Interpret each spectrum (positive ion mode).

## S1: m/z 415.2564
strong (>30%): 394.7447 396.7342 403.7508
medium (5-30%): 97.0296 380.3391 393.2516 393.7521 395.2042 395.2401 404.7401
No annotation. Retention 11.3 min.

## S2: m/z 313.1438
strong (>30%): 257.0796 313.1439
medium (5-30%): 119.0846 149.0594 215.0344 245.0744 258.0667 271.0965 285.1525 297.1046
The ion is C19H21O4+. Possibly formed in the source. Retention 9.3 min.

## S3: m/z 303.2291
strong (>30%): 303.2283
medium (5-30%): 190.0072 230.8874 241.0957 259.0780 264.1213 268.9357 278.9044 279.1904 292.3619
Ion formula probably C18H32NaO2+. Another ion of the same compound would help confirm this. Retention 9.6 min.

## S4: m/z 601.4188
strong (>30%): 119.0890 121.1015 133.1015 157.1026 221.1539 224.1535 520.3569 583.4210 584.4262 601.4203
Fragments with one fitting formula: 133.1015 C10H13+, 121.1015 C9H13+. Retention 9.4 min.

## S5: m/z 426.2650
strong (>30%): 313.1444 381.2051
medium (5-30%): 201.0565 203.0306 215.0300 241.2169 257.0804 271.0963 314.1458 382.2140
Ranked ion formulas (unconfirmed): C26H36NO4+ (49% of fragment height). The first would be C26H35NO4 as [M+H]+. If C26H36NO4+: main product ions: 381.2051 C24H29O4+, 313.1444 C19H21O4+, 271.0963 C16H15O4+, 257.0804 C15H13O4+, 241.2169 C15H29O2+. Retention 9.3 min.

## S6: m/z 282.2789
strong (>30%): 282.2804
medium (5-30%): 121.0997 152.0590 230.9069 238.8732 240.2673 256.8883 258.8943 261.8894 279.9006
Ion formula probably C18H36NO+. Much of the strong signal is not assigned to this ion. Retention 10.9 min.

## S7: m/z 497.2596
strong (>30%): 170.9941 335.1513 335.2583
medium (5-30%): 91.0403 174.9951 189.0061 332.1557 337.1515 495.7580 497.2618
No annotation. Retention 11.2 min.

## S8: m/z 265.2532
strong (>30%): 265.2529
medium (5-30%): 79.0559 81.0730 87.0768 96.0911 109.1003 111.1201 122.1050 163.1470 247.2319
The ion is C18H33O+. A better scan would help confirm this. Retention 9.4 min.

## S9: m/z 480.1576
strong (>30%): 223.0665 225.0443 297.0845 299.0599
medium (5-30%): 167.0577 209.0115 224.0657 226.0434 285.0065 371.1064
Ion formula probably C23H25F3N3O3S+. Another ion of the same compound would help confirm this. (p = 0.62). Retention 9.1 min.
Peak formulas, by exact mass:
- 223.0665 C14H8FN2+
- 299.0599 C14H12F3NOS+•
- 371.1064 C22H18F3S+

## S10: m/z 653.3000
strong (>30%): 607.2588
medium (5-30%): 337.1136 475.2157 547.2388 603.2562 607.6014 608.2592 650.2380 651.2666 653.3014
Likely formula C37H40N4O7 ([M+H]+, ion C37H41N4O7+). A better scan would help confirm this. (p = 0.91). Retention 9.5 min.
Peak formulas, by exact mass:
- 337.1136 C14H17N4O6+
- 547.2388 C35H33NO5+•
- 607.2588 C35H35N4O6+ loss of C2H6O
- 653.3014 C37H41N4O7+ precursor

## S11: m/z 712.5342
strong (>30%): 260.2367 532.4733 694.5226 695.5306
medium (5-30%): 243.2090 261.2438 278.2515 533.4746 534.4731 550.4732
A weak lead: HexCer 34:3;O3, C40H73NO9, [M+H]+. (p = 0.65). Retention 11.1 min.
Peak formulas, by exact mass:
- 260.2367 C18H30N+
- 261.2438 C15H33O3+
- 532.4733 C34H62NO3+
- 534.4731 C30H64NO6+
- 550.4732 C38H62O2+•
- 695.5306 C40H73NO8+•

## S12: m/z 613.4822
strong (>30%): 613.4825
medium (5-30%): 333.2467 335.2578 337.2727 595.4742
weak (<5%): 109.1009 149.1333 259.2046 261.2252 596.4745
Likely formula C39H64O5 ([M+H]+, ion C39H65O5+). A better scan would help confirm this. (p = 0.88). Retention 11.2 min.
Peak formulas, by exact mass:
- 109.1009 C8H13+
- 149.1333 C11H17+
- 335.2578 C21H35O3+
- 337.2727 C21H37O3+
- 595.4742 C39H63O4+ loss of H2O
- 613.4825 C39H65O5+ precursor

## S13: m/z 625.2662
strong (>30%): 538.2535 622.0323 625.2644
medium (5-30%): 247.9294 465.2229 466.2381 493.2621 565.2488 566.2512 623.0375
Ion formula probably C35H37N4O7+. Retention 9.5 min.

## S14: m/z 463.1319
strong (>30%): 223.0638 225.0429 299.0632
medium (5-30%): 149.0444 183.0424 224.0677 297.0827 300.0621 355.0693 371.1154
Ion formula probably C23H22F3N2O3S+. (p = 0.85). Retention 9.1 min.
Peak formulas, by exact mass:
- 183.0424 C10H6F3+
- 355.0693 C19H10F3N2O2+

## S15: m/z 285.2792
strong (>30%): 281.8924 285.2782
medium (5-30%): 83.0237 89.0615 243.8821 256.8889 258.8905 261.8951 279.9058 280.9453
Ion formula probably C18H37O2+. Much of the strong signal is not assigned to this ion. Retention 11.1 min.

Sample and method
Species: Citrus sinensis
Acquired on: maXis 4G
Preparation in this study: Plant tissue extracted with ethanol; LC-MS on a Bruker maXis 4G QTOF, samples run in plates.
Hlb disease rating: 4
Strain: Valencia
Material: Budwood
Health: Sick
Genotype: rootstock: Swingle
Study: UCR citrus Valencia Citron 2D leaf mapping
